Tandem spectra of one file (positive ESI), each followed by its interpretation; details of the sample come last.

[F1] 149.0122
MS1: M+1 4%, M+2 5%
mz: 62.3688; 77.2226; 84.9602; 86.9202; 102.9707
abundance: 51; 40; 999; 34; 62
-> Reads as calcium adduct ion (CaC3H9O4+). This scan alone may not settle the call. It comes off at 6.2 min. Collision energy 40.

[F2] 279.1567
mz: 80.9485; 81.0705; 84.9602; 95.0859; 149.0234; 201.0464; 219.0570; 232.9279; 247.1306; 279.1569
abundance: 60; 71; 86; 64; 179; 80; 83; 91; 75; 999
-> Best ion formula, uncertain: C14H24NaO4+. This spectrum alone may not be enough to confirm it. The spectrum may be mixed. It comes off at 6.2 min. Collision energy 40.

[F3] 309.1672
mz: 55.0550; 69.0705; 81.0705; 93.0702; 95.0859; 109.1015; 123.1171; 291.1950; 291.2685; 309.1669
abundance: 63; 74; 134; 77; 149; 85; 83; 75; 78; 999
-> Ion C15H26NaO5+, likely [M+Na]+ of C15H26O5; structure open. This scan alone may not settle the call. The spectrum may be mixed. It comes off at 6.2 min. Collision energy 40.
Peak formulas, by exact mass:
309.1669 = precursor
123.1171 = C9H15+
109.1015 = C8H13+
95.0859 = C7H11+
93.0702 = C7H9+
81.0705 = C6H9+
69.0705 = C5H9+
55.0550 = C4H7+

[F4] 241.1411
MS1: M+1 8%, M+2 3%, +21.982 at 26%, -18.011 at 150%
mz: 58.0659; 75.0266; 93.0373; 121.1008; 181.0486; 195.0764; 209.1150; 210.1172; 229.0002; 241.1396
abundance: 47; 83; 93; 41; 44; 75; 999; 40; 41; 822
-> Mass differences fit CH4O to 209.1150. It comes off at 6.2 min. Collision energy 40.

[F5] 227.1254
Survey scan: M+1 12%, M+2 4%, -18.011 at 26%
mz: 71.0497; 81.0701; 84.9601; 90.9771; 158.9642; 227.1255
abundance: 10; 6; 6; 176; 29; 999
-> Best ion formula, uncertain: C10H20NaO4+. This scan alone may not settle the call. It comes off at 6.2 min. Collision energy 40.

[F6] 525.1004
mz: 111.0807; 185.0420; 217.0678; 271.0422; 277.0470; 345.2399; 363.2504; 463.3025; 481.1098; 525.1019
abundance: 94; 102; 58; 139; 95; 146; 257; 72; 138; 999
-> Ion C24H22NaO12+, likely [M+Na]+ of C24H22O12; structure open. The spectrum may be mixed. It comes off at 6.2 min. Collision energy 40.

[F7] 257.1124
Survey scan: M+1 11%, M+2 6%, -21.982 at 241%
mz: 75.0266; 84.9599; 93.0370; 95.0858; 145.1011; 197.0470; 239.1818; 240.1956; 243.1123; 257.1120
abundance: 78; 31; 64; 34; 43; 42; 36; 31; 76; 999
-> Low-mass fragments fit 145.1011 C11H13+, 95.0858 C7H11+. It comes off at 6.2 min. Collision energy 40.

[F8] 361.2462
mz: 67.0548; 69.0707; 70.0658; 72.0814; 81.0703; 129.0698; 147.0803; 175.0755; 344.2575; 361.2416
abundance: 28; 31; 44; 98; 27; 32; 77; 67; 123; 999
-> Low-mass fragments fit 129.0698 C10H9+, 81.0703 C6H9+, 72.0814 C4H10N+, 70.0658 C4H8N+, 69.0707 C5H9+, 67.0548 C5H7+. The spectrum may be mixed. It comes off at 6.2 min. Collision energy 40.

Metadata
Source: Triticum aestivum
MS platform: Thermo Q Exactive HF-X Orbitrap
Strain: Zhoumai 22
Material: grain
Method: positive polarity, C18
Extract: 80% methanol
Sample: cultivar: ZM22; sample source: wheat grains
Dataset: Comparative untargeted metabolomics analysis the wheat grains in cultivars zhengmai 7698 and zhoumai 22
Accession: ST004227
